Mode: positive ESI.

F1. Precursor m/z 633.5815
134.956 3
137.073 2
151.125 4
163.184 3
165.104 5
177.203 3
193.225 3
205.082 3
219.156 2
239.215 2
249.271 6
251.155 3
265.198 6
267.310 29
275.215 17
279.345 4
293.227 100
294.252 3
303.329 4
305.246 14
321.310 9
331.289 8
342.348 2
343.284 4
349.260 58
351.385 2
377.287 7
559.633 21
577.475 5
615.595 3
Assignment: Tentative composition C41H77O4+. This scan alone may not settle the call. Retention 3204 s.

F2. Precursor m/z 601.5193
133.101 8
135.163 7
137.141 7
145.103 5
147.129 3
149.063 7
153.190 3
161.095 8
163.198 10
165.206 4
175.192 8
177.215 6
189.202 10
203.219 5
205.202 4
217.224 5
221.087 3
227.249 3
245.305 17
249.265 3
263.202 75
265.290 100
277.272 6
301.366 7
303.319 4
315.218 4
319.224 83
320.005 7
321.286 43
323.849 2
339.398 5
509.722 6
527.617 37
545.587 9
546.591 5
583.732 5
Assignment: Tentative composition C39H69O4+. Retention 3148 s.

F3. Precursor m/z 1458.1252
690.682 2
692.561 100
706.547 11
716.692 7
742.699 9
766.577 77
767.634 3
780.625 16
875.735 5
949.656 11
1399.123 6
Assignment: Tentative composition C80H160N2NaO14P2+. This ion alone may not settle the call. Much of the strong signal is not assigned to this ion. Retention 3181 s.

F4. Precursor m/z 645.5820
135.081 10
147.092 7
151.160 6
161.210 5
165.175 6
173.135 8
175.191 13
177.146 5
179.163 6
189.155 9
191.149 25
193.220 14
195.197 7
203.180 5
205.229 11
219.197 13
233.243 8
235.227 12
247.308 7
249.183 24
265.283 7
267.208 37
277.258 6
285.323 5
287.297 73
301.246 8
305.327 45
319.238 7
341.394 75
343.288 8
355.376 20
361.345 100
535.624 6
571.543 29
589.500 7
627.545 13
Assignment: Tentative composition C42H77O4+. Retention 3179 s.

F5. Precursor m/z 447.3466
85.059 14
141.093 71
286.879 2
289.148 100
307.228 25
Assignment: Tentative composition C28H47O4+. Much of the strong signal is not assigned to this ion. Retention 3151 s.

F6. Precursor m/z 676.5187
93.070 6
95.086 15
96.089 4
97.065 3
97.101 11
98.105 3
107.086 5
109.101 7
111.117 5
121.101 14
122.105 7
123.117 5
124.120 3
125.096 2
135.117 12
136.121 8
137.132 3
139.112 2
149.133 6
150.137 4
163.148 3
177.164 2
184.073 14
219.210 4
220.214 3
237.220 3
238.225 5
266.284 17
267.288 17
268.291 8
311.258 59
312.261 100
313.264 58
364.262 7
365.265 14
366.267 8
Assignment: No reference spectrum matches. No formula scored well. By mass alone: 149.133 C11H17+, 135.117 C10H15+, 123.117 C9H15+, 121.101 C9H13+, 109.101 C8H13+, 97.101 C7H13+, 95.086 C7H11+, 93.070 C7H9+. Retention 3204 s.

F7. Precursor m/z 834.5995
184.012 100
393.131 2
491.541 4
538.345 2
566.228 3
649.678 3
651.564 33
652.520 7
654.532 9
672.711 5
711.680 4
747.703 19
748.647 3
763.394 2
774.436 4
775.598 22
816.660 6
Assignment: Tentative composition C48H85NO8P+. This scan alone may not settle the call. Retention 3187 s.

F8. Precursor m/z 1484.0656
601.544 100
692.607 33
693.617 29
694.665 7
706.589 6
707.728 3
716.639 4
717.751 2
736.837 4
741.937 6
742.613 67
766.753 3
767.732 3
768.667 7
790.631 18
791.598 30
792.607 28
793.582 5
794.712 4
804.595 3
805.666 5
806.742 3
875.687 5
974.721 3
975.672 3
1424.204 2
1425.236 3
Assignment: Tentative composition C82H153N2O16P2+. This ion alone may not settle the call. Much of the strong signal is not assigned to this ion. Retention 3154 s.

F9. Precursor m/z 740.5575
146.982 25 C2H5NaO4P+
184.073 17
535.508 34
557.490 16 C35H66NaO3+ (C5H14NO4P lost)
599.503 4
680.466 4
681.482 100 C37H71NaO7P+ (C3H9N lost)
740.556 29 precursor
Assignment: Tentatively the lipid PC O-32:1 (C40H80NO7P, [M+Na]+). Confidence 0.55. Retention 3196 s.

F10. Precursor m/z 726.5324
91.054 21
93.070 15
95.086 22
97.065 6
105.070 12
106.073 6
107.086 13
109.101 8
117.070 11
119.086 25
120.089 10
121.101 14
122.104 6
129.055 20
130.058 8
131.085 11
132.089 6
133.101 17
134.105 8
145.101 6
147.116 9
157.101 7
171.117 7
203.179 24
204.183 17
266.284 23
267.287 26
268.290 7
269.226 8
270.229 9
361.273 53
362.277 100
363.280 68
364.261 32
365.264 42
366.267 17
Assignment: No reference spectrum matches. No formula scored well. By mass alone: 171.117 C13H15+, 157.101 C12H13+, 147.116 C11H15+, 145.101 C11H13+, 133.101 C10H13+, 131.085 C10H11+, 121.101 C9H13+, 119.086 C9H11+, 117.070 C9H9+, 109.101 C8H13+, 107.086 C8H11+, 105.070 C8H9+, 97.065 C6H9O+, 95.086 C7H11+, 93.070 C7H9+, 91.054 C7H7+. Retention 3216 s.

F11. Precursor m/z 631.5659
91.054 2
93.070 8 C7H9+
95.086 61 C7H11+
97.065 10 C6H9O+
97.101 21 C7H13+
107.085 7 C8H11+
109.101 37 C8H13+
111.117 11 C8H15+
119.086 7 C9H11+
121.101 16 C9H13+
123.117 22 C9H15+
125.132 3
133.101 9 C10H13+
135.117 10 C10H15+
137.132 11 C10H17+
147.117 6 C11H15+
149.132 2
151.148 4
161.132 13 C12H17+
165.163 2
175.148 6 C13H19+
191.179 3
207.211 3
267.267 7 C18H35O+
273.258 9 C20H33+
285.281 3
341.305 100 C21H41O3+
395.315 11 C24H43O4+
631.565 57 precursor
Assignment: Ion C41H75O4+, likely [M+H-H2O]+ of C41H76O5; structure open. Likely class: Glycerolipids. Confidence 0.91. Retention 3129 s.

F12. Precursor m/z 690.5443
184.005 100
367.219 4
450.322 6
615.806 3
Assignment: Tentative composition C38H77NO7P+. This scan alone may not settle the call. Much of the strong signal is not assigned to this ion. Retention 3201 s.

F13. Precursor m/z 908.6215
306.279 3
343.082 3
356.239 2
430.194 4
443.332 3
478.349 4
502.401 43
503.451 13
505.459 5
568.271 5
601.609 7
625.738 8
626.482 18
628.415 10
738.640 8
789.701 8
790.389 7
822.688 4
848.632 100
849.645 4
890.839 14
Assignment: Tentative composition C47H91NO13P+. This ion alone may not settle the call. Retention 3130 s.

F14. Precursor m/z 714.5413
146.982 23 C2H5NaO4P+
184.073 9
509.493 40 C33H65O3+
531.475 11
655.468 100 C35H69NaO7P+ (C3H9N lost)
714.541 27 precursor
Assignment: Likely the lipid PC O-30:0 (C38H78NO7P, [M+Na]+). Confidence 0.89. Retention 3172 s.

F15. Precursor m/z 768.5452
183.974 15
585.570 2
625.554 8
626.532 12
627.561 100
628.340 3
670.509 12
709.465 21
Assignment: Likely the lipid PE 38:5 (C43H76NO8P, [M+H]+). The selected precursor is its M+2 isotope peak. Confidence 0.82. Retention 3137 s.

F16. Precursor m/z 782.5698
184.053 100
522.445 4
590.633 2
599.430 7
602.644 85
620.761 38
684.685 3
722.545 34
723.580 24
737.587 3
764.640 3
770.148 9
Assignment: Tentative composition C44H81NO8P+. Retention 3138 s.

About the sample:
Source: Homo sapiens
Mass spectrometer: LTQ Orbitrap Velos
Study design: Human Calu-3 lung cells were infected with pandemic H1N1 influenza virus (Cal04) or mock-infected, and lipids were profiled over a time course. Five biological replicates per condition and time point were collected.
Sample metadata: treatment: pandemic H1N1 influenza virus (Cal04); extract: MPLEx chloroform/methanol, organic phase (lipids); method: lipidomics LC-MS/MS, positive mode, C18 column, LTQ Orbitrap Velos; strain: Calu-3; time: 12 h; material: cultured lung cells, lipid extract
Title: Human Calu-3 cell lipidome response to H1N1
